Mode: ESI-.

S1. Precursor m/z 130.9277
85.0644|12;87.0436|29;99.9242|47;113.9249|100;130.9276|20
Reads as inorganic or metal-containing ion. (p = 0.80). Elutes at 19.2 min. Energy setting: 21.5.

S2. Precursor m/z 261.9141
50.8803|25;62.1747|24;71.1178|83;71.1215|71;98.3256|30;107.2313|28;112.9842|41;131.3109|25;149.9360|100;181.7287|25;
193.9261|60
Reads as inorganic or metal-containing ion. A better scan would help confirm this. (p = 0.78). Elutes at 19.2 min. Energy setting: 21.5.

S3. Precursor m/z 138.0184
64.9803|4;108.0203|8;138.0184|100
Reads as inorganic or metal-containing ion. A better scan would help confirm this. (p = 0.78). Elutes at 19.2 min. Energy setting: 21.5.

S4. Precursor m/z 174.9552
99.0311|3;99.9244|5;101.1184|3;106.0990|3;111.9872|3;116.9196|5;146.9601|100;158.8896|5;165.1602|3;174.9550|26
Reads as inorganic or metal-containing ion. A better scan would help confirm this. (p = 0.78). Elutes at 19.2 min. Energy setting: 21.5.

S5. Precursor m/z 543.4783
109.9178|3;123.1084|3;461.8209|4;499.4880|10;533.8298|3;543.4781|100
Tentative composition C36H63O3-. Elutes at 19.2 min. Energy setting: 21.5.

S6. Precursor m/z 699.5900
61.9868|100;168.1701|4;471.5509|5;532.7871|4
Reads as inorganic or metal-containing ion. (p = 0.65). Elutes at 19.2 min. Energy setting: 21.5.

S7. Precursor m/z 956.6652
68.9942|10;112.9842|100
Tentative composition C50H95NNaO14-. This ion alone may not settle the call. Elutes at 19.3 min. Energy setting: 21.5.

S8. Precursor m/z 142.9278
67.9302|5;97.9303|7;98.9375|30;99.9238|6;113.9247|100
Reads as inorganic or metal-containing ion. A better scan would help confirm this. (p = 0.78). Elutes at 19.3 min. Energy setting: 21.5.

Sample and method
Organism: Solanum lycopersicum
Instrument: Thermo Q Exactive Plus Orbitrap
Strain: Moneymaker
Treatment: control (no waterlogging)
Material: roots
Method: C30 reversed phase, negative mode
Extract: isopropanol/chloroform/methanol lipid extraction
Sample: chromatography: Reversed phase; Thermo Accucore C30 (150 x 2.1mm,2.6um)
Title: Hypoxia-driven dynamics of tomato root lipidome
